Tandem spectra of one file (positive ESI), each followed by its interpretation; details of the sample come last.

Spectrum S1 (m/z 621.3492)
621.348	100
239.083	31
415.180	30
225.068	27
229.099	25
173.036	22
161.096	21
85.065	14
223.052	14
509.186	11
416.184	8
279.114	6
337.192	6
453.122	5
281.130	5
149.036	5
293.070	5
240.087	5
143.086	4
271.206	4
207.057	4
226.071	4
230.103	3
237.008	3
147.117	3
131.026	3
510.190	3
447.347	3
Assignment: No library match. No confident formula. Fragments with one fitting formula: 147.117 C11H15+, 143.086 C11H11+, 85.065 C5H9O+. RT 8.7 min.

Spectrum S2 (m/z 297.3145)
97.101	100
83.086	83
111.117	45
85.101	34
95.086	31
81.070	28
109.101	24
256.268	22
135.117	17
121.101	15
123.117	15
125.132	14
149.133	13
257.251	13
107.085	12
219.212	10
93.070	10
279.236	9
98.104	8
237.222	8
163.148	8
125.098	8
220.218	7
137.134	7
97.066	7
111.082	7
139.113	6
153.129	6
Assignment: Ion formula probably C20H41O+. (p = 0.78). RT 8.7 min.
Peaks: m/z 81.070 C6H9+ | m/z 83.086 C6H11+ | m/z 85.101 C6H13+ | m/z 95.086 C7H11+ | m/z 97.101 C7H13+ | m/z 109.101 C8H13+ loss of C12H28O | m/z 111.117 C8H15+ loss of C12H26O | m/z 125.132 C9H17+ loss of C11H24O

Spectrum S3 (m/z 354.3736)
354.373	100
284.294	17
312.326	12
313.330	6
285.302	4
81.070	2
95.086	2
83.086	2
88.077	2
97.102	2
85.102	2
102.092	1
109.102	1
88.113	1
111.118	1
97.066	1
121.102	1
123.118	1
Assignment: Ion C23H48NO+, likely [M+H]+ of C23H47NO; structure open. (p = 0.85). RT 8.7 min.
Peaks: m/z 81.070 C6H9+ | m/z 83.086 C6H11+ | m/z 85.102 C6H13+ | m/z 88.077 C4H10NO+ | m/z 88.113 C5H14N+ | m/z 95.086 C7H11+ | m/z 102.092 C5H12NO+ | m/z 284.294 C18H38NO+ loss of C5H10 | m/z 312.326 C20H42NO+ loss of C3H6 | m/z 354.373 C23H48NO+ (precursor)

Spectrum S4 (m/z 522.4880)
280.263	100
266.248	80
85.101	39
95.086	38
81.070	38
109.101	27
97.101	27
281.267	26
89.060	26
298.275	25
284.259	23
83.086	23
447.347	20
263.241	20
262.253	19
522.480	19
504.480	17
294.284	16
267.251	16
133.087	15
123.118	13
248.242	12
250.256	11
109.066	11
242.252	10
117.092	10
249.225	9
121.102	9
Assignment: Ion formula C33H64NO3+; adduct and structure open. (p = 0.96). RT 8.7 min.
Peaks: m/z 81.070 C6H9+ | m/z 83.086 C6H11+ | m/z 85.101 C6H13+ | m/z 95.086 C7H11+ | m/z 97.101 C7H13+ | m/z 109.101 C8H13+ | m/z 262.253 C18H32N+ | m/z 266.248 C17H32NO+ | m/z 280.263 C18H34NO+ | m/z 284.259 C17H34NO2+ | m/z 298.275 C18H36NO2+ | m/z 504.480 C33H62NO2+ loss of H2O

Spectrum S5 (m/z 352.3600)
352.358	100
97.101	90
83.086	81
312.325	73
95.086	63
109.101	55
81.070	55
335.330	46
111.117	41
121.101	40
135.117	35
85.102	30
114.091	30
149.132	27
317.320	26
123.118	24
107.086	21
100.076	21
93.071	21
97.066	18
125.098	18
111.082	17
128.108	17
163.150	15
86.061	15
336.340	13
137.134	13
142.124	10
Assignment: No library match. No confident formula. Fragments with one fitting formula: 149.132 C11H17+, 111.117 C8H15+, 109.101 C8H13+, 107.086 C8H11+, 100.076 C5H10NO+, 97.101 C7H13+, 95.086 C7H11+, 93.071 C7H9+, 85.102 C6H13+, 83.086 C6H11+, 81.070 C6H9+. RT 8.7 min.

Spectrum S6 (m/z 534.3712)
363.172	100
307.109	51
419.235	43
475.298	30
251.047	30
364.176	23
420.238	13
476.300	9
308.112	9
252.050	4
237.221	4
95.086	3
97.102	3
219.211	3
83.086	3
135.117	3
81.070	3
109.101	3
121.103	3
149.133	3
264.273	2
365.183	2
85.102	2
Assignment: Ion C31H53NO4P+, likely [M+NH4]+ of C31H49O4P; structure open. (p = 0.72). RT 8.7 min.
Peaks: m/z 237.221 C16H29O+ | m/z 251.047 C12H12O4P+ | m/z 307.109 C16H20O4P+ | m/z 363.172 C20H28O4P+ loss of C11H25N | m/z 419.235 C24H36O4P+ loss of C7H17N | m/z 475.298 C28H44O4P+ loss of C3H9N
Possible structures for C31H49O4P [M+NH4]+ (probability): 9% CC(C)OP(=O)(Oc1ccc(C(C)(C)C)cc1C(C)(C)C)Oc1ccc(C(C)(C)C)cc1C(C)(C)C (in silico) | 7% CCCOP(=O)(Oc1ccc(C(C)(C)C)cc1C(C)(C)C)Oc1ccc(C(C)(C)C)cc1C(C)(C)C (in silico) | 84% other

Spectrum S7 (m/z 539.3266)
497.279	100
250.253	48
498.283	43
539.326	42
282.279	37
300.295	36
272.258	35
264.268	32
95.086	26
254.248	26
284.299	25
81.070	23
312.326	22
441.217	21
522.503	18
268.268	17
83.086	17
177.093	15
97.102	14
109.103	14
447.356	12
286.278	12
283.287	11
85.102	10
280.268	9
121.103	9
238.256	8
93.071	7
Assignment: Ion formula probably C31H49NaO4P+. Another ion of the same compound would help confirm this. RT 8.8 min.

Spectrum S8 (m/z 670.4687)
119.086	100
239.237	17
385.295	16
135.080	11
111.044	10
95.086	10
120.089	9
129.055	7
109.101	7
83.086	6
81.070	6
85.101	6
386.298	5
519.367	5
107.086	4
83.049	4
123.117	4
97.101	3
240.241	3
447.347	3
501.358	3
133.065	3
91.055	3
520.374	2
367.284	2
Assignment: Ion C40H64NO7+, likely [M+NH4]+ of C40H60O7; structure open. (p = 0.78). RT 8.8 min.
Peaks: m/z 81.070 C6H9+ | m/z 83.049 C5H7O+ | m/z 83.086 C6H11+ | m/z 85.101 C6H13+ | m/z 95.086 C7H11+ | m/z 107.086 C8H11+ | m/z 109.101 C8H13+ | m/z 111.044 C6H7O2+ | m/z 119.086 C9H11+ | m/z 129.055 C6H9O3+ | m/z 135.080 C9H11O+ | m/z 239.237 C16H31O+ | m/z 385.295 C22H41O5+ | m/z 519.367 C31H51O6+ loss of C9H13NO

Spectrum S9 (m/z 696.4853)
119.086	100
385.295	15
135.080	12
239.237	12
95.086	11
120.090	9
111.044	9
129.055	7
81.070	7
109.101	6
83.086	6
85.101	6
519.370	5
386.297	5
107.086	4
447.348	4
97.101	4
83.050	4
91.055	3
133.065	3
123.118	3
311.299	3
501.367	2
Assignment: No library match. No confident formula. Fragments with one fitting formula: 119.086 C9H11+, 109.101 C8H13+, 95.086 C7H11+, 85.101 C6H13+, 83.086 C6H11+, 81.070 C6H9+. RT 8.8 min.

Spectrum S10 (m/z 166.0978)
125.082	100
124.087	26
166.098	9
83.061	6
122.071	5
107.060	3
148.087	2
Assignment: Ion formula C8H12N3O+; adduct and structure open. This scan alone may not settle the call. RT 8.8 min.

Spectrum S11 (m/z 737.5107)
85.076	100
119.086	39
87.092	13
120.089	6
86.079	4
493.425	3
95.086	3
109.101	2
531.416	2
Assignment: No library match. No confident formula. Fragments with one fitting formula: 119.086 C9H11+, 87.092 C4H11N2+, 85.076 C4H9N2+. RT 8.8 min.

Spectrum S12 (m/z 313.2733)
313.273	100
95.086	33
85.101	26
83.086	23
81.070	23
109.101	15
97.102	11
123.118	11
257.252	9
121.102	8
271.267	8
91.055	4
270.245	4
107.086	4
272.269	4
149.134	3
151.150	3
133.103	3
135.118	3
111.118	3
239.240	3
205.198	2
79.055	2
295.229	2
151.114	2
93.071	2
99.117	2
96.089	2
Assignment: Tentatively the lipid MG 16:0 (C19H38O4, [M+H-H2O]+). (p = 0.53). RT 8.8 min.
Peaks: m/z 79.055 C6H7+ | m/z 81.070 C6H9+ | m/z 83.086 C6H11+ | m/z 85.101 C6H13+ | m/z 91.055 C7H7+ | m/z 93.071 C7H9+ | m/z 95.086 C7H11+ | m/z 97.102 C7H13+ | m/z 99.117 C7H15+ | m/z 107.086 C8H11+ | m/z 109.101 C8H13+ | m/z 111.118 C8H15+ | m/z 313.273 C19H37O3+ (precursor)

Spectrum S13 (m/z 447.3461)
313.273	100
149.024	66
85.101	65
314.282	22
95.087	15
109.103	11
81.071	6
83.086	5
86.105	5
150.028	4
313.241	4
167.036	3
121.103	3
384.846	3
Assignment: Ion C28H47O4+, likely [M+H]+ of C28H46O4; structure open. (p = 0.89). RT 8.9 min.
Peaks: m/z 81.071 C6H9+ | m/z 83.086 C6H11+ | m/z 85.101 C6H13+ | m/z 95.087 C7H11+ | m/z 149.024 C8H5O3+ | m/z 313.273 C19H37O3+ loss of C9H10O

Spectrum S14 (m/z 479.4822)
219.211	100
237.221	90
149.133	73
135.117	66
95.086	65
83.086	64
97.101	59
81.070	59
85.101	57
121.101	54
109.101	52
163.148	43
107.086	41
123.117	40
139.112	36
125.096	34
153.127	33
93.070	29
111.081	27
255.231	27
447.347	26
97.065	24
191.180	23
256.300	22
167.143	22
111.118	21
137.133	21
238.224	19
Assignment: Ion C32H63O2+, likely [M+H]+ of C32H62O2; structure open. Class: Fatty Acyls. (p = 0.80). RT 8.9 min.
Peaks: m/z 81.070 C6H9+ | m/z 83.086 C6H11+ | m/z 85.101 C6H13+ | m/z 93.070 C7H9+ | m/z 95.086 C7H11+ | m/z 97.065 C6H9O+ | m/z 97.101 C7H13+ | m/z 107.086 C8H11+ | m/z 109.101 C8H13+ | m/z 111.081 C7H11O+ | m/z 125.096 C8H13O+ | m/z 137.133 C10H17+ | m/z 139.112 C9H15O+ | m/z 149.133 C11H17+ | m/z 153.127 C10H17O+ | m/z 163.148 C12H19+ | m/z 167.143 C11H19O+ | m/z 191.180 C14H23+ | m/z 219.211 C16H27+ | m/z 237.221 C16H29O+ | m/z 255.231 C16H31O2+
Possible structures for C32H62O2 [M+H]+ (probability): 30% 1-O-hexadecyl (9Z)-hexadecenoate, CCCCCCC=CCCCCCCCC(=O)OCCCCCCCCCCCCCCCC | 5% 13-methylpentadecyl (Z)-hexadec-9-enoate, CCCCCCC=CCCCCCCCC(=O)OCCCCCCCCCCCCC(C)CC | 65% other

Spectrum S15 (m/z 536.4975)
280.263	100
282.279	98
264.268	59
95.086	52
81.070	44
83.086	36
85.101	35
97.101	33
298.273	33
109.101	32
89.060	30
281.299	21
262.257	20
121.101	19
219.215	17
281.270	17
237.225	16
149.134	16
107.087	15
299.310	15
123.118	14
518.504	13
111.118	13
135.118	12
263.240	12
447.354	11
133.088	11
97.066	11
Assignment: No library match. No confident formula. Fragments with one fitting formula: 109.101 C8H13+, 97.101 C7H13+, 95.086 C7H11+, 89.060 C4H9O2+, 85.101 C6H13+, 83.086 C6H11+, 81.070 C6H9+. Possible markers: 89.060 (polyethylene glycol unit). RT 8.9 min.

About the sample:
The study covers: Homo sapiens, Propionibacterium acnes
Mass spectrometer: Q Exactive
Preparation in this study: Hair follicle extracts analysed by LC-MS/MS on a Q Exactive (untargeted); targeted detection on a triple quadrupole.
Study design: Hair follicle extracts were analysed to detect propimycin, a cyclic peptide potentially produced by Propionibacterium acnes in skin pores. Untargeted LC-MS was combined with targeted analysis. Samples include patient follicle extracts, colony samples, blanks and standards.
Run details: material: hair follicle extract
Title: hair follicles propimycin detection
